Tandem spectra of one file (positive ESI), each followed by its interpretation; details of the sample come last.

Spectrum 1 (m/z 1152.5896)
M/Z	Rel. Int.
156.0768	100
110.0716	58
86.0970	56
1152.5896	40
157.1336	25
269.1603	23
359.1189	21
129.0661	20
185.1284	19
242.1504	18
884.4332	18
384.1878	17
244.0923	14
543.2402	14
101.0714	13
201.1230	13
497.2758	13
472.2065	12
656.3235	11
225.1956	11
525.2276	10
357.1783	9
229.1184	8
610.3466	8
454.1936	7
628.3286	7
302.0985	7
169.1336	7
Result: Small ions: 169.1336 C9H17N2O+, 157.1336 C8H17N2O+, 156.0768 C6H10N3O2+, 129.0661 C5H9N2O2+, 110.0716 C5H8N3+, 101.0714 C4H9N2O+, 86.0970 C5H12N+. RT = 5.6 min

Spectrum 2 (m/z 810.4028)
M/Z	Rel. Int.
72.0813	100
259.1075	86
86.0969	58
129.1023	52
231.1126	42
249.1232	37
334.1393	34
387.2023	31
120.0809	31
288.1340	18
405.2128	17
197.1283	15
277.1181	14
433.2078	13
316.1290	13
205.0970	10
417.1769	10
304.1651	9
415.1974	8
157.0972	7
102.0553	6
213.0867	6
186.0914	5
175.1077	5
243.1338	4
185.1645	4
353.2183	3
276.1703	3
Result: Small ions: 157.0972 C7H13N2O2+, 129.1023 C6H13N2O+, 120.0809 C8H10N+, 102.0553 C4H8NO2+, 86.0969 C5H12N+, 72.0813 C4H10N+. RT = 6.1 min

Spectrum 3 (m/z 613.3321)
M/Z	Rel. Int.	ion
613.3322	100	C29H46N6NaO7+ (precursor)
429.2110	60
542.2946	42
282.1425	33
383.2057	25
496.2906	24	C25H39N5NaO4+
86.0971	9	C5H12N+
236.1379	7	C10H19N3NaO2+
429.2740	4
394.1763	4
136.0760	3	C8H10NO+
578.2917	3
372.1910	3	C18H27N3NaO4+
264.1319	3	C11H19N3NaO3+
507.2563	3
524.2845	3	C26H39N5NaO5+
557.2256	3
428.2317	3
112.0370	2
50.0157	2
410.2173	2
223.7661	2
86.9212	2
120.0812	2
281.1535	2
Result: Ion formula probably C29H46N6NaO7+. RT = 5.9 min

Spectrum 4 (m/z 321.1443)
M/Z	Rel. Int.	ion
285.1232	100	C16H17N2O3+
257.1285	29	C15H17N2O2+
258.1124	27	C15H16NO3+
243.1128	27	C14H15N2O2+
303.1345	8	C16H19N2O4+
215.0816	6	C12H11N2O2+
304.1176	5
229.0978	4	C13H13N2O2+
229.1329	4
228.0884	3
240.1015	3
214.1228	3
212.1064	2
286.1063	2
258.0832	2
164.0701	2
215.1172	2
285.1529	1
140.0701	1
242.1039	1
213.0644	1
174.9683	1
206.1980	1
Result: Likely formula C16H20N2O5 ([M+H]+, ion C16H21N2O5+). RT = 5.9 min

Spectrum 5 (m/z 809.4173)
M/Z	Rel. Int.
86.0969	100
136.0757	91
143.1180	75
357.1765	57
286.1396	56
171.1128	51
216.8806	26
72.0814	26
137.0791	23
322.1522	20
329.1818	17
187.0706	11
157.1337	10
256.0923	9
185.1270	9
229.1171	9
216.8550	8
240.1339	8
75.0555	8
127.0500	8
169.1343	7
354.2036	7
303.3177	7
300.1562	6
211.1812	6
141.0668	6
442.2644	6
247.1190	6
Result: Small ions: 171.1128 C8H15N2O2+, 169.1343 C9H17N2O+, 157.1337 C8H17N2O+, 143.1180 C7H15N2O+, 136.0757 C8H10NO+, 127.0500 C5H7N2O2+, 86.0969 C5H12N+, 75.0555 C2H7N2O+, 72.0814 C4H10N+. RT = 5.8 min

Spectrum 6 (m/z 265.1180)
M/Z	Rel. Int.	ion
56.0502	100	C3H6N+
113.0712	92	C5H9N2O+
136.0758	71	C8H10NO+
202.0861	59	C12H12NO2+
107.0495	59	C7H7O+
174.0914	43	C11H12NO+
219.1127	26	C12H15N2O2+
159.0676	12	C10H9NO+•
165.0549	9	C9H9O3+
119.0492	8	C8H7O+
182.0811	7	C9H12NO3+
191.1173	5
91.0545	4	C7H7+
141.0657	3
123.0442	3
58.0658	2
157.0657	2
147.0445	2
265.1169	1	C13H17N2O4+ (precursor)
186.0428	1
184.0756	1
66.9167	1
Result: Likely formula C13H16N2O4 ([M+H]+, ion C13H17N2O4+). Class: Carboxylic acids and derivatives. RT = 6.1 min.
Candidates for C13H16N2O4 [M+H]+, with the chance of each: NC1(C(=O)NC(Cc2ccc(O)cc2)C(=O)O)CC1: 0.09; CC=C(N)C(=O)NC(Cc1ccc(O)cc1)C(=O)O (in silico): 0.03; none of these: 0.88

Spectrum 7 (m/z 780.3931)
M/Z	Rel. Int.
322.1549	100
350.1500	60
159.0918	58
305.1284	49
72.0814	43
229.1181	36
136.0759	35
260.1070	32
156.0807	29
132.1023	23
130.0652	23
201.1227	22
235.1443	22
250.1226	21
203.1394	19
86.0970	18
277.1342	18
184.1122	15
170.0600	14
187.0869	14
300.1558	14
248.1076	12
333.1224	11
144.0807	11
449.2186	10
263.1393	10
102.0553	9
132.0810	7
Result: Small ions: 159.0918 C10H11N2+, 156.0807 C11H10N+, 144.0807 C10H10N+, 136.0759 C8H10NO+, 132.1023 C6H14NO2+, 132.0810 C9H10N+, 130.0652 C9H8N+, 102.0553 C4H8NO2+, 86.0970 C5H12N+, 72.0814 C4H10N+. RT = 6.2 min

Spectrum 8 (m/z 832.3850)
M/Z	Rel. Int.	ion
832.3849	100	C40H55N7NaO11+ (precursor)
540.2792	57
411.2362	40
427.1946	37
669.3199	36
298.1525	28
651.3107	24
814.3750	19	C40H53N7NaO10+
703.3434	17	C35H48N6NaO8+
522.2694	16
217.0803	13	C6H14N2NaO5+
410.1679	8
523.2543	8
409.1855	8
86.0969	8	C5H12N+
325.1630	7
494.2735	6
264.1688	6	C12H23N3NaO2+
623.3168	6
356.1228	6
496.2906	6
568.2755	5
455.1883	5
136.0759	5	C8H10NO+
815.3508	5
454.2027	4
271.1064	4	C13H16N2NaO3+
393.2148	4
Result: Ion formula probably C40H55N7NaO11+. RT = 6.1 min

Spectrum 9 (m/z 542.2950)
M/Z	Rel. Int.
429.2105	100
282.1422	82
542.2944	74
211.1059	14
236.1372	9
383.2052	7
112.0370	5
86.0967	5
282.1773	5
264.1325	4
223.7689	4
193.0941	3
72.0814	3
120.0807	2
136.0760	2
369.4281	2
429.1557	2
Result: The ion is C26H41N5NaO6+. This ion alone may not settle the call. RT = 6.2 min

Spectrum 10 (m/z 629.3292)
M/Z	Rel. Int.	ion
72.0814	100	C4H10N+
120.0810	67	C8H10N+
86.0969	56	C5H12N+
259.1077	50	C14H15N2O3+
129.1023	44	C6H13N2O+
231.1128	38	C13H15N2O2+
249.1233	30	C13H17N2O3+
213.0869	17	C9H13N2O4+
197.1282	15	C10H17N2O2+
417.1766	13
205.0971	12	C11H13N2O2+
185.0919	12	C8H13N2O3+
288.1347	9	C15H18N3O3+
186.0915	8	C12H12NO+
334.1405	8	C16H20N3O5+
102.0553	8	C4H8NO2+
387.2018	8	C19H31O8+
277.1186	6	C14H17N2O4+
84.0450	6	C4H6NO+
217.8433	6
157.0970	6	C7H13N2O2+
360.1529	6	C13H22N5O7+
316.1296	5	C16H18N3O4+
304.1655	4	C16H22N3O3+
372.1545	4
55.0550	4
204.1021	4
167.0815	4
Result: Ion formula probably C31H45N6O8+. RT = 6.1 min

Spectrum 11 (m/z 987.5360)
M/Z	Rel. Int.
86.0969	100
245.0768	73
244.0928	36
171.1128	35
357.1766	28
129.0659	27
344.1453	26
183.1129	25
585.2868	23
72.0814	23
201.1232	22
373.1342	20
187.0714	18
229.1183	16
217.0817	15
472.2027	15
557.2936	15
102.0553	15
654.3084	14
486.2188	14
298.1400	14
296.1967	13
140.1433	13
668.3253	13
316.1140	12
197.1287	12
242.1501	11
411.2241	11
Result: Small ions: 171.1128 C8H15N2O2+, 140.1433 C9H18N+, 129.0659 C5H9N2O2+, 102.0553 C4H8NO2+, 86.0969 C5H12N+, 72.0814 C4H10N+. RT = 5.8 min

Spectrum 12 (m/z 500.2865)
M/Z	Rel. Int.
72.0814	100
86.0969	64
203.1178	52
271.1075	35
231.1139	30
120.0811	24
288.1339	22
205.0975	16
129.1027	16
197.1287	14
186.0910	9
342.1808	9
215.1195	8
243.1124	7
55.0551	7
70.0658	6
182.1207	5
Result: Small ions: 129.1027 C6H13N2O+, 120.0811 C8H10N+, 86.0969 C5H12N+, 72.0814 C4H10N+, 70.0658 C4H8N+. RT = 5.9 min

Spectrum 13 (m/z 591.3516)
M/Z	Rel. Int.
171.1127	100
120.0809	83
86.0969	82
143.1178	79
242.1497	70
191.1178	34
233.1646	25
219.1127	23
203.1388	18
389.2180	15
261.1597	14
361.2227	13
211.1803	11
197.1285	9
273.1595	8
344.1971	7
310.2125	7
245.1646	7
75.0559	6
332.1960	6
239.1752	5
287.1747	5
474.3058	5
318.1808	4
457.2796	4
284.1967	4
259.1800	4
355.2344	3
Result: Small ions: 143.1178 C7H15N2O+, 120.0809 C8H10N+, 86.0969 C5H12N+, 75.0559 C2H7N2O+. RT = 5.9 min

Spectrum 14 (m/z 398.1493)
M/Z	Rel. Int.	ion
266.1070	100	C11H16N5OS+
182.0497	84	C6H8N5S+
248.0965	16
398.1485	13	C16H24N5O5S+ (precursor)
86.0970	9	C5H12N+
266.0753	6	C15H12N3S+
194.0496	5
143.1173	4
231.0698	4
120.0811	4
66.0422	3
188.1638	3
70.0655	3
Result: Tentatively 2-Methylthioribosyl-trans-zeatin, CSc1nc(NCC=C(C)CO)c2ncn(C3OC(CO)C(O)C3O)c2n1 (C16H23N5O5S, [M+H]+). RT = 6.0 min.
Candidates for C16H23N5O5S [M+H]+, with the chance of each: 2-Methylthioribosyl-trans-zeatin, CSc1nc(NCC=C(C)CO)c2ncn(C3OC(CO)C(O)C3O)c2n1: 0.70; none of these: 0.30

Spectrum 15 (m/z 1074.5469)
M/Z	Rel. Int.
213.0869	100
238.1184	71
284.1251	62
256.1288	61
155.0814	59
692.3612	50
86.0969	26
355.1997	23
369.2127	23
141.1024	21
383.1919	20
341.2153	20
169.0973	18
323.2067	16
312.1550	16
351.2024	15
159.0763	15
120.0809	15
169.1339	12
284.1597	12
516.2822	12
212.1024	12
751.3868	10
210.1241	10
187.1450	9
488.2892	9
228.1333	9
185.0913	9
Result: Small ions: 169.1339 C9H17N2O+, 169.0973 C8H13N2O2+, 159.0763 C6H11N2O3+, 155.0814 C7H11N2O2+, 141.1024 C7H13N2O+, 120.0809 C8H10N+, 86.0969 C5H12N+. RT = 5.8 min

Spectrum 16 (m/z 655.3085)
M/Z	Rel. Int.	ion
86.0970	100	C5H12N+
120.0810	73	C8H10N+
235.1073	66
263.1026	56	C13H15N2O4+
133.0612	23	C4H9N2O3+
280.1292	13	C13H18N3O4+
303.3280	9
376.1882	8	C19H26N3O5+
175.0873	8	C10H11N2O+
233.1647	7	C14H21N2O+
190.0861	5	C11H12NO2+
87.0562	4	C3H7N2O+
390.6703	4
490.3292	4
172.0757	4	C11H10NO+
348.1899	4
Result: Likely formula C32H42N6O9 ([M+H]+, ion C32H43N6O9+). RT = 5.9 min.
Candidates for C32H42N6O9 [M+H]+, with the chance of each: CC(C)CC(NC(=O)C(Cc1ccccc1)NC(=O)C(N)CC(=O)O)C(=O)NC(Cc1ccccc1)C(=O)NC(CC(N)=O)C(=O)O (in silico): 0.05; CC(C)CC(NC(=O)C(Cc1ccccc1)NC(=O)C(N)CC(=O)O)C(=O)NC(CC(N)=O)C(=O)NC(Cc1ccccc1)C(=O)O (in silico): 0.05; none of these: 0.90

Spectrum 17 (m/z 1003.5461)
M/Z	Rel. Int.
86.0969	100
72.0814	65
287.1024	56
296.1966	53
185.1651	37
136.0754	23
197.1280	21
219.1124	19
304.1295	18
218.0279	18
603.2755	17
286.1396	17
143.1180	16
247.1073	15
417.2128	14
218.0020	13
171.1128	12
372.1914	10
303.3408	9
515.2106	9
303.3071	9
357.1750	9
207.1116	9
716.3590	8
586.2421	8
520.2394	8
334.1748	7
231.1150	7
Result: Small ions: 171.1128 C8H15N2O2+, 143.1180 C7H15N2O+, 86.0969 C5H12N+, 72.0814 C4H10N+. RT = 6.0 min

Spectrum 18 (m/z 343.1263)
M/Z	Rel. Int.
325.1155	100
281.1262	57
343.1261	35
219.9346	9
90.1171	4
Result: Ion formula probably C16H20N2NaO5+. This ion alone may not settle the call. RT = 6.0 min

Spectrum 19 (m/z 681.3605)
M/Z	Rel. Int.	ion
72.0814	100	C4H10N+
86.0969	37	C5H12N+
205.0971	30	C11H13N2O2+
120.0810	19	C8H10N+
304.1653	16	C14H20N6O2+•
288.1341	9	C15H18N3O3+
177.1023	9	C10H13N2O+
203.1178	8	C12H15N2O+
271.1077	7	C15H15N2O3+
231.1127	7	C13H15N2O2+
197.1285	7	C10H17N2O2+
129.1024	6	C6H13N2O+
259.1439	5	C15H19N2O2+
387.2025	5
55.0549	4	C4H7+
342.1808	4
185.1648	4
359.2080	3
157.0971	2
276.1703	2
353.2178	2
69.0704	2
215.1180	2
389.2533	2
296.1978	2
251.1748	1
401.2194	1
182.0814	1
Result: Likely formula C35H48N6O8 ([M+H]+, ion C35H49N6O8+). Class: Carboxylic acids and derivatives. RT = 5.8 min

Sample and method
Organism: Trichormus variabilis ATCC 29413
Acquired on: Q Exactive HF
This injection: extract: solid phase extraction; setting: shaking flask culture; material: culture supernatant
Project: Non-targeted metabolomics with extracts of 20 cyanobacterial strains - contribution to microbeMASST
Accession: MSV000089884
